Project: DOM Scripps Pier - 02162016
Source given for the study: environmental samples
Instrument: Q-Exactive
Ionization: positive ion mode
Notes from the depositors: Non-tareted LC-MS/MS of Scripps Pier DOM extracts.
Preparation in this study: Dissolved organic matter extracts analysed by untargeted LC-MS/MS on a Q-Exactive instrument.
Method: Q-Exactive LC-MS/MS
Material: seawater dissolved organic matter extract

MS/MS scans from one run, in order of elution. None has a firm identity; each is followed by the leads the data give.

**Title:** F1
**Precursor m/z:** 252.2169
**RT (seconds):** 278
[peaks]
m/z:99.0805; ab:0.07; ion:C6H11O+
m/z:100.0839; ab:0.06
m/z:101.0600; ab:0.04; ion:C5H9O2+
m/z:104.1072; ab:0.08
m/z:115.0753; ab:0.06; ion:C6H11O2+
m/z:116.0790; ab:0.05
m/z:117.0912; ab:1.00; ion:C6H13O2+
m/z:118.0945; ab:0.95
m/z:131.1069; ab:0.80; ion:C7H15O2+
m/z:164.1074; ab:0.05
m/z:175.1331; ab:0.05; ion:C9H19O3+
m/z:176.1363; ab:0.19
m/z:192.0648; ab:0.06
m/z:192.1015; ab:0.11
m/z:206.0826; ab:0.04
m/z:206.1189; ab:0.05
m/z:207.1595; ab:0.71; ion:C10H23O4+
m/z:220.0613; ab:0.05
m/z:220.0969; ab:0.18
m/z:220.1339; ab:0.05
m/z:234.0761; ab:0.07
m/z:234.1123; ab:0.15
Assignment: Ion C12H30NO4+, likely [M+NH4]+ of C12H26O4; structure open. Estimated probability 0.88.

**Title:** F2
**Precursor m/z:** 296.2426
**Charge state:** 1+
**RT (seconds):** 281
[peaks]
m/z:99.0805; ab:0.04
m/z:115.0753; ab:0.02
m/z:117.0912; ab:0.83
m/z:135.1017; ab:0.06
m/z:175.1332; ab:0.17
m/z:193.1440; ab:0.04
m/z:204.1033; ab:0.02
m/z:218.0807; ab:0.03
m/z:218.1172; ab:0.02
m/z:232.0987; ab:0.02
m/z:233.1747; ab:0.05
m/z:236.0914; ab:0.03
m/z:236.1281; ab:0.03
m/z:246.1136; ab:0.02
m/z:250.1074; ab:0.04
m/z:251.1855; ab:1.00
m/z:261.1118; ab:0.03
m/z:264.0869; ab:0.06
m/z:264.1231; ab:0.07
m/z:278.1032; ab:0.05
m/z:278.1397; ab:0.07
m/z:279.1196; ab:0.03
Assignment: Mass differences fit C2H7N to 251.1855. Small ions: 135.1017 C6H15O3+.

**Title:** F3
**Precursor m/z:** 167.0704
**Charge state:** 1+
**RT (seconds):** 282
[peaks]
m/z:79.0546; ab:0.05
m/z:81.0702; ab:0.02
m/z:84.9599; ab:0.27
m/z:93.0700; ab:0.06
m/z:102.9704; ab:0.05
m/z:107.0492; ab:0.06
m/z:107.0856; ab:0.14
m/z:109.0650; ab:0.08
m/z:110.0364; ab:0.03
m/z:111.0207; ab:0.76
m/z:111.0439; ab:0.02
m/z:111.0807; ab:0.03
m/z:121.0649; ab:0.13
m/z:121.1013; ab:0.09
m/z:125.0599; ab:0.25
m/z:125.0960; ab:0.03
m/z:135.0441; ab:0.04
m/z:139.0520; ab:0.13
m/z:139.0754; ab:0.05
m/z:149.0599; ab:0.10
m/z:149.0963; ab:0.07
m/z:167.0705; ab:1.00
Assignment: Ion C9H11O3+, likely [M+H]+ of C9H10O3; structure open.

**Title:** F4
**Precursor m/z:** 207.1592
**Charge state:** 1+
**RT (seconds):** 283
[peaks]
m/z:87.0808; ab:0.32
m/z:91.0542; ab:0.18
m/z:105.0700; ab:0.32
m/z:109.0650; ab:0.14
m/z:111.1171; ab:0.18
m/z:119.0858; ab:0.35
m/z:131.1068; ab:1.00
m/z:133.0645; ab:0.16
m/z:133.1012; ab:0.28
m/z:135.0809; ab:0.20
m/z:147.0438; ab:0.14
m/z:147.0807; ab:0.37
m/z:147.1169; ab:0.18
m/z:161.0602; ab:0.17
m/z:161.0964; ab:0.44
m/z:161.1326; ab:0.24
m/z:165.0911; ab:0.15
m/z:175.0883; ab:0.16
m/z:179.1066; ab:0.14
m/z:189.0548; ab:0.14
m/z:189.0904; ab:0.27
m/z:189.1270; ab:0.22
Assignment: Ion C10H23O4+, likely [M+H]+ of C10H22O4; structure open.

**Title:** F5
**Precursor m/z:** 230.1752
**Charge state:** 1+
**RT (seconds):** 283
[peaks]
m/z:84.0810; ab:0.02
m/z:112.1122; ab:0.27; ion:C7H14N+
m/z:130.1228; ab:0.31; ion:C7H16NO+ from *N1CCCCC1CCO
m/z:174.1127; ab:1.00; ion:C8H16NO3+ from *OC(=O)N1CCCCC1CCO
m/z:230.1750; ab:0.39; ion:C12H24NO3+ precursor
Assignment: Likely Icaridin, CCC(C)OC(=O)N1CCCCC1CCO (C12H23NO3, [M+H]+). Likely class: Piperidines. Estimated probability 0.81.
Structure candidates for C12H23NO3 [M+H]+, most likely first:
  Icaridin, CCC(C)OC(=O)N1CCCCC1CCO, p=0.81
  not listed, p=0.19

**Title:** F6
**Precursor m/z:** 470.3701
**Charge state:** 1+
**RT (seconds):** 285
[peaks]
m/z:100.1121; ab:0.17; ion:C6H14N+
m/z:182.1540; ab:0.04; ion:C11H20NO+
m/z:209.1650; ab:0.21; ion:C12H21N2O+
m/z:210.1490; ab:0.19; ion:C12H20NO2+
m/z:226.1916; ab:0.08; ion:C12H24N3O+
m/z:326.2799; ab:0.04; ion:C18H36N3O2+
m/z:336.2279; ab:0.07
m/z:435.3334; ab:0.26; ion:C24H43N4O3+
m/z:453.3437; ab:1.00; ion:C24H45N4O4+
Assignment: [M+NH4]+ of C24H44N4O4; best candidate, uncertain: O=C1CCCCC(=O)NCCCCCCNC(=O)CCCCC(=O)NCCCCCCN1. Likely class: Lactams. Estimated probability 0.68.
Structure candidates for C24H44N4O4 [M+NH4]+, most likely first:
  O=C1CCCCC(=O)NCCCCCCNC(=O)CCCCC(=O)NCCCCCCN1, p=0.68
  not listed, p=0.32

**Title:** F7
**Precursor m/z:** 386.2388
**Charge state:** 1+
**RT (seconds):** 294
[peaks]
m/z:89.0599; ab:0.02
m/z:103.0755; ab:0.44; ion:C5H11O2+
m/z:117.0548; ab:1.00; ion:C5H9O3+
m/z:133.0859; ab:0.02
m/z:147.1017; ab:0.19; ion:C7H15O3+
m/z:161.0811; ab:0.11; ion:C7H13O4+
m/z:351.1446; ab:0.02
m/z:369.2128; ab:0.04
m/z:386.2380; ab:0.12; ion:C16H36NO9+ precursor
Assignment: [M+NH4]+ of C16H32O9; best candidate, uncertain: COCCOCCOCCOCCOCCOCCOCC(=O)OC. Likely class: Carboxylic acids and derivatives. Estimated probability 0.68.
Structure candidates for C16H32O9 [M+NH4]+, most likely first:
  COCCOCCOCCOCCOCCOCCOCC(=O)OC, p=0.68
  COCCOCCOCCOCCOCCOCCOCCC(=O)O, p=0.03
  not listed, p=0.29

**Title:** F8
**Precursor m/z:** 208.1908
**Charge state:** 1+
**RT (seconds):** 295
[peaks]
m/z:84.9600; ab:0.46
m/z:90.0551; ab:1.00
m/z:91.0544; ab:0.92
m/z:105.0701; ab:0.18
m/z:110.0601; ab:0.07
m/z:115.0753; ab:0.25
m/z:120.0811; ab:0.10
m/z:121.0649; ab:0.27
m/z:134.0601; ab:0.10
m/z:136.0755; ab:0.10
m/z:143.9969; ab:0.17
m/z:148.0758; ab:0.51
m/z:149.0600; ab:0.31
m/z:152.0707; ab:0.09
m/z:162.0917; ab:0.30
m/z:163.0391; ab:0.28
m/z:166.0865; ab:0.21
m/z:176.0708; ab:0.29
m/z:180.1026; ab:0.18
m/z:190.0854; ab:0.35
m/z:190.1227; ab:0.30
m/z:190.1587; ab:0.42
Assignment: Ion formula probably C10H26NO3+. The call may need more than this one scan.

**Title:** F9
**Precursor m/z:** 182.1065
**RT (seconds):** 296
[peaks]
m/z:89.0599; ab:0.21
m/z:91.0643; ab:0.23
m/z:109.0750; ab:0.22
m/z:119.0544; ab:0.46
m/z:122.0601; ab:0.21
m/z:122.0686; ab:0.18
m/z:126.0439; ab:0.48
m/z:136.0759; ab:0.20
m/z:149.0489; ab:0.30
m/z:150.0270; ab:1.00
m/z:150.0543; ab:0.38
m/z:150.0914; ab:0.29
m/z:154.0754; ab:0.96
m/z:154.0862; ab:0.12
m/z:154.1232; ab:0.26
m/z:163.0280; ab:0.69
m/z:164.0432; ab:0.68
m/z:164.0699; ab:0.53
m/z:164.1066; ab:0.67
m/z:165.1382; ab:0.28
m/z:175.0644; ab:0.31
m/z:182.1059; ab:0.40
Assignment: Mass differences fit C2H4 to 154.0754, C4H8 to 126.0439. Small ions: 154.0862 C8H12NO2+, 150.0914 C9H12NO+, 136.0759 C8H10NO+, 122.0601 C7H8NO+. Often a marker: 136.0759 (tyrosine immonium); isomers are possible.

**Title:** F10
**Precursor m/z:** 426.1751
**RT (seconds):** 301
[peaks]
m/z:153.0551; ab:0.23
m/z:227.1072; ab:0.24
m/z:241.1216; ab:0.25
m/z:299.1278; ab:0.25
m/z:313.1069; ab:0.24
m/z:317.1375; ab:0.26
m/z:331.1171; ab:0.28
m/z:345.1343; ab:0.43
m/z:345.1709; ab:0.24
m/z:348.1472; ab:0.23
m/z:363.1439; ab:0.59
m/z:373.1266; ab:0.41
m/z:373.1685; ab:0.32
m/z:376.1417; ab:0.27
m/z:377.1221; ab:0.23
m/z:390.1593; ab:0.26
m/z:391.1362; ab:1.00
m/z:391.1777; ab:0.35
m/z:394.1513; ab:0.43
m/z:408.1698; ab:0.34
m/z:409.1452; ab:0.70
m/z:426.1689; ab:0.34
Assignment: Small ions: 153.0551 C8H9O3+.

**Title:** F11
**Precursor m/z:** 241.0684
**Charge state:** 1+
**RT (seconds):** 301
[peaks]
m/z:93.0700; ab:0.09; ion:C7H9+
m/z:107.0856; ab:0.08
m/z:121.0649; ab:0.11; ion:C8H9O+
m/z:121.1014; ab:0.05
m/z:123.0804; ab:0.07; ion:C8H11O+
m/z:125.0962; ab:0.05
m/z:135.0806; ab:0.13
m/z:149.0601; ab:0.05; ion:C9H9O2+
m/z:149.0964; ab:0.06
m/z:153.0914; ab:0.09
m/z:159.0656; ab:0.27; ion:C7H11O4+
m/z:163.0756; ab:0.33
m/z:167.0705; ab:0.08; ion:C9H11O3+
m/z:177.0910; ab:0.06
m/z:181.0475; ab:1.00; ion:C7H10NaO4+
m/z:181.0858; ab:0.24
m/z:191.0706; ab:0.05
m/z:195.1017; ab:0.11
m/z:209.0786; ab:0.09
m/z:223.0981; ab:0.09
m/z:223.1323; ab:0.07
m/z:241.0685; ab:0.95; ion:C9H14NaO6+ precursor
Assignment: Tentatively triacetin, CC(=O)OCC(COC(C)=O)OC(C)=O or a related isomer (C9H14O6, [M+Na]+). Estimated probability 0.62.

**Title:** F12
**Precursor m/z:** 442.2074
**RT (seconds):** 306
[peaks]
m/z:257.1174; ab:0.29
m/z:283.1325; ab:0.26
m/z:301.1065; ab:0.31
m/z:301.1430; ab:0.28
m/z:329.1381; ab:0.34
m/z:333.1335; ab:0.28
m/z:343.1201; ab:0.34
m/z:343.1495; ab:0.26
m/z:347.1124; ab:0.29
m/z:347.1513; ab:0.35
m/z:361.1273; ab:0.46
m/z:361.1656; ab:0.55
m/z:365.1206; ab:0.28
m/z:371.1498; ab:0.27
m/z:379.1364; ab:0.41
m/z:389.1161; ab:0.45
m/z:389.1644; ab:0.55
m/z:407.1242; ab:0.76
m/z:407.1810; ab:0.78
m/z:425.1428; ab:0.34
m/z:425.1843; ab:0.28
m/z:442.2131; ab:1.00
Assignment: Unassigned.

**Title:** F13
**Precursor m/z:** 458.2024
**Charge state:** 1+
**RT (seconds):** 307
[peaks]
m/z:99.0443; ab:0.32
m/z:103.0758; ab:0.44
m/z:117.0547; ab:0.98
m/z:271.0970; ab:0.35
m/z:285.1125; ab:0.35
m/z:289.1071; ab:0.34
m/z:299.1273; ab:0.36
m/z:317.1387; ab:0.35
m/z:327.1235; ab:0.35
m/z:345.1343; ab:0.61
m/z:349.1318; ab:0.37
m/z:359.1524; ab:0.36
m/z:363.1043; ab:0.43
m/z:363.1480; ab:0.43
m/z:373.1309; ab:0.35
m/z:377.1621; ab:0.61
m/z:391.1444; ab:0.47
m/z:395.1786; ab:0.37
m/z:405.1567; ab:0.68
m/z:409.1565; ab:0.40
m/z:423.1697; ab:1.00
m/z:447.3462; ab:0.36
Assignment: Ion formula probably C21H32NO10+. The call may need more than this one scan.

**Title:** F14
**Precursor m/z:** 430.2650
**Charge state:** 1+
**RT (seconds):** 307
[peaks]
m/z:89.0599; ab:0.03
m/z:103.0755; ab:0.46; ion:C5H11O2+
m/z:117.0547; ab:1.00; ion:C5H9O3+
m/z:133.0860; ab:0.03
m/z:147.1017; ab:0.18; ion:C7H15O3+
m/z:161.0811; ab:0.11; ion:C7H13O4+
m/z:413.2369; ab:0.02
m/z:430.2662; ab:0.10; ion:C18H40NO10+ precursor
Assignment: [M+NH4]+ of C18H36O10; best candidate, uncertain: COCCOCCOCCOCCOCCOCCOCCOCC(=O)OC. Estimated probability 0.68.
Structure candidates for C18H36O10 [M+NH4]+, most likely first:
  COCCOCCOCCOCCOCCOCCOCCOCC(=O)OC, p=0.68
  COCCOCCOCCOCCOCCOCCOCCOCCC(=O)O, p=0.05
  not listed, p=0.27

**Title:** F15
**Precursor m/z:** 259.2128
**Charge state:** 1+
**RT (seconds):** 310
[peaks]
m/z:84.0446; ab:0.13; ion:C4H6NO+
m/z:97.1013; ab:0.07; ion:C7H13+
m/z:111.0444; ab:0.04; ion:C6H7O2+
m/z:114.0664; ab:0.89; ion:C4H8N3O+
m/z:114.1279; ab:0.22; ion:C7H16N+
m/z:121.0650; ab:0.04
m/z:135.0804; ab:0.06; ion:C9H11O+
m/z:139.0749; ab:0.04; ion:C8H11O2+
m/z:153.0914; ab:0.05
m/z:163.0756; ab:0.06
m/z:167.0706; ab:0.07
m/z:168.1386; ab:0.97; ion:C10H18NO+
m/z:181.0862; ab:0.10
m/z:185.0948; ab:0.04
m/z:199.1134; ab:0.04
m/z:200.1647; ab:0.38; ion:C11H22NO2+
m/z:209.0814; ab:0.10
m/z:210.1605; ab:0.42; ion:C11H20N3O+
m/z:227.0902; ab:0.09
m/z:241.1054; ab:0.05
m/z:242.1878; ab:0.08
m/z:259.2126; ab:1.00; ion:C12H27N4O2+ precursor
Assignment: Ion C12H27N4O2+, likely [M+H]+ of C12H26N4O2; structure open. Estimated probability 0.80.

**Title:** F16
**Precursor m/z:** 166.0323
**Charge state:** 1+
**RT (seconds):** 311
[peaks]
m/z:94.0289; ab:0.19; ion:C5H4NO+
m/z:109.0107; ab:0.01; ion:C6H5S+
m/z:120.0810; ab:0.02
m/z:122.0966; ab:0.01
m/z:123.0264; ab:0.21; ion:C7H7S+
m/z:137.0057; ab:0.20; ion:C7H5OS+
m/z:148.0217; ab:0.21; ion:C8H6NS+
m/z:148.0758; ab:0.06
m/z:166.0324; ab:1.00; ion:C8H8NOS+ precursor
Assignment: [M+H]+ of C8H7NOS; best candidate, uncertain: 2,3-dihydro-1,3-benzothiazin-4-one, O=C1NCSc2ccccc21. Estimated probability 0.70.
Structure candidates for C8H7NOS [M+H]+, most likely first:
  2,3-dihydro-1,3-benzothiazin-4-one, O=C1NCSc2ccccc21, p=0.70
  4-sulfanyl-2,3-dihydroisoindol-1-one, O=C1NCc2c(S)cccc21, p=0.04
  6-sulfanyl-2,3-dihydroisoindol-1-one, O=C1NCc2ccc(S)cc21, p=0.03
  not listed, p=0.23

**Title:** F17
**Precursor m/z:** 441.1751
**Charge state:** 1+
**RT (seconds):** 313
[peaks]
m/z:109.0650; ab:0.60; ion:C7H9O+
m/z:201.0912; ab:0.59; ion:C13H13O2+
m/z:203.1066; ab:0.55; ion:C13H15O2+
m/z:215.1072; ab:0.56; ion:C14H15O2+
m/z:227.1071; ab:0.62; ion:C15H15O2+
m/z:243.1018; ab:0.55; ion:C15H15O3+
m/z:257.1176; ab:0.64; ion:C16H17O3+
m/z:271.0980; ab:0.56
m/z:271.1329; ab:0.71; ion:C17H19O3+
m/z:285.1121; ab:0.74
m/z:299.1272; ab:0.71; ion:C18H19O4+
m/z:303.1227; ab:0.64; ion:C17H19O5+
m/z:313.1437; ab:0.56; ion:C19H21O4+
m/z:317.1388; ab:0.82; ion:C18H21O5+
m/z:327.1230; ab:0.76; ion:C19H19O5+
m/z:345.1342; ab:1.00; ion:C19H21O6+
m/z:359.1520; ab:0.76
m/z:363.1467; ab:0.66
m/z:377.1637; ab:0.73
m/z:391.1417; ab:0.56
m/z:405.1548; ab:0.91; ion:C21H25O8+
m/z:409.1577; ab:0.55
Assignment: Ion formula probably C21H29O10+. Estimated probability 0.81.

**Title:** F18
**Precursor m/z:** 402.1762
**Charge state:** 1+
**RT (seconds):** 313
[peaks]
m/z:201.0907; ab:0.15; ion:C13H13O2+
m/z:243.1022; ab:0.14; ion:C15H15O3+
m/z:247.0965; ab:0.17
m/z:261.1124; ab:0.23; ion:C15H17O4+
m/z:279.1226; ab:0.16; ion:C15H19O5+
m/z:289.1066; ab:0.25; ion:C16H17O5+
m/z:293.1386; ab:0.18; ion:C16H21O5+
m/z:303.1223; ab:0.20; ion:C17H19O5+
m/z:307.1174; ab:0.34; ion:C16H19O6+
m/z:317.1022; ab:0.17; ion:C17H17O6+
m/z:321.1328; ab:0.36; ion:C17H21O6+
m/z:325.1288; ab:0.18; ion:C16H21O7+
m/z:335.1128; ab:0.25; ion:C17H19O7+
m/z:339.1443; ab:0.36; ion:C17H23O7+
m/z:340.0359; ab:0.22
m/z:349.1285; ab:0.38; ion:C18H21O7+
m/z:349.1654; ab:0.18
m/z:353.1240; ab:0.29; ion:C17H21O8+
m/z:367.1392; ab:0.63; ion:C18H23O8+
m/z:385.0593; ab:1.00
m/z:385.1460; ab:0.27
m/z:402.1820; ab:0.36
Assignment: Ion C18H28NO9+, likely [M+NH4]+ of C18H24O9; structure open. Estimated probability 0.97.

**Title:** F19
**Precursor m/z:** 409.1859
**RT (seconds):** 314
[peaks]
m/z:211.1126; ab:0.48; ion:C15H15O+
m/z:215.1066; ab:0.52; ion:C14H15O2+
m/z:229.1232; ab:0.47; ion:C15H17O2+
m/z:239.1078; ab:0.50
m/z:243.1022; ab:0.50; ion:C15H15O3+
m/z:257.1169; ab:0.52; ion:C16H17O3+
m/z:271.1330; ab:0.48; ion:C17H19O3+
m/z:285.1124; ab:0.67
m/z:299.1276; ab:0.64; ion:C18H19O4+
m/z:313.1076; ab:0.52; ion:C18H17O5+
m/z:317.1392; ab:0.49; ion:C18H21O5+
m/z:331.1185; ab:0.55; ion:C18H19O6+
m/z:345.1341; ab:0.83; ion:C19H21O6+
m/z:345.1709; ab:0.57; ion:C20H25O5+
m/z:349.1287; ab:0.51; ion:C18H21O7+
m/z:363.1452; ab:0.67; ion:C19H23O7+
m/z:373.1287; ab:0.72
m/z:373.1666; ab:0.46
m/z:377.1245; ab:0.50
m/z:391.1401; ab:1.00
m/z:391.1790; ab:0.60
m/z:409.1910; ab:0.63; ion:C21H29O8+ precursor
Assignment: Ion C21H29O8+, likely [M+H]+ of C21H28O8; structure open. Estimated probability 0.87.

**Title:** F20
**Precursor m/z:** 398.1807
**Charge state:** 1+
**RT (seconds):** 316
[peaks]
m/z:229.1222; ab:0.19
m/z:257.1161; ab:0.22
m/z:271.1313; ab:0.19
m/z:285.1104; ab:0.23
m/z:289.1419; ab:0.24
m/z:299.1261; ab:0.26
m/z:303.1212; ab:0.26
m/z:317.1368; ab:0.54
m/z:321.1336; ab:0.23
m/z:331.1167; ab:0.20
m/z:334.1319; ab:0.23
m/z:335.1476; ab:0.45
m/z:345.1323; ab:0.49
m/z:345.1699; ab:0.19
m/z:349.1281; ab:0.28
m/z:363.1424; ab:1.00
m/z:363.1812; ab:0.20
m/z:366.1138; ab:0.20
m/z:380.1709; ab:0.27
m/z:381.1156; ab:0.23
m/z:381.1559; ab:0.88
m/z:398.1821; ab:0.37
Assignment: The ion is C19H28NO8+. A better scan would help confirm this.

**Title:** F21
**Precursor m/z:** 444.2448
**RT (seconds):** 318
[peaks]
m/z:117.0548; ab:1.00; ion:C5H9O3+
m/z:161.0815; ab:0.11; ion:C7H13O4+
m/z:243.1007; ab:0.03
m/z:271.0963; ab:0.03
m/z:285.1125; ab:0.04
m/z:289.1069; ab:0.04
m/z:303.1227; ab:0.05
m/z:317.1393; ab:0.05
m/z:331.1184; ab:0.06
m/z:335.1136; ab:0.03
m/z:345.1344; ab:0.04
m/z:349.1293; ab:0.08
m/z:363.1448; ab:0.06
m/z:367.1404; ab:0.04
m/z:377.1234; ab:0.05
m/z:381.1556; ab:0.05
m/z:391.1356; ab:0.08
m/z:391.1780; ab:0.03
m/z:395.1339; ab:0.06
m/z:409.1486; ab:0.10
m/z:427.1624; ab:0.04
m/z:444.2412; ab:0.08; ion:C18H38NO11+ precursor
Assignment: Tentatively COC(=O)COCCOCCOCCOCCOCCOCCOCC(=O)OC or a related isomer (C18H34O11, [M+NH4]+). Likely class: Carboxylic acids and derivatives. Estimated probability 0.52.
Structure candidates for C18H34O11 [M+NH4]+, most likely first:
  COC(=O)COCCOCCOCCOCCOCCOCCOCC(=O)OC, p=0.34
  O=C(O)CCOCCOCCOCCOCCOCCOCCOCCC(=O)O, p=0.04
  not listed, p=0.62

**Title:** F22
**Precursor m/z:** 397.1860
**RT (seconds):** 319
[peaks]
m/z:173.0962; ab:0.49; ion:C12H13O+
m/z:185.0960; ab:0.47; ion:C13H13O+
m/z:189.0909; ab:0.48; ion:C12H13O2+
m/z:203.1065; ab:0.55; ion:C13H15O2+
m/z:213.0916; ab:0.50; ion:C14H13O2+
m/z:227.1067; ab:0.53
m/z:231.1021; ab:0.59; ion:C14H15O3+
m/z:241.1228; ab:0.51
m/z:245.1172; ab:0.58; ion:C15H17O3+
m/z:259.0964; ab:0.53
m/z:273.1123; ab:0.65
m/z:287.1282; ab:0.61; ion:C17H19O4+
m/z:301.1071; ab:0.64; ion:C17H17O5+
m/z:301.1434; ab:0.51; ion:C18H21O4+
m/z:315.1227; ab:0.62; ion:C18H19O5+
m/z:315.1589; ab:0.50; ion:C19H23O4+
m/z:319.1184; ab:0.55; ion:C17H19O6+
m/z:333.1338; ab:0.89; ion:C18H21O6+
m/z:351.1450; ab:0.57; ion:C18H23O7+
m/z:361.1288; ab:0.62
m/z:361.1658; ab:0.53; ion:C20H25O6+
m/z:379.1362; ab:1.00
Assignment: Ion C20H29O8+, likely [M+H]+ of C20H28O8; structure open. Estimated probability 0.94.
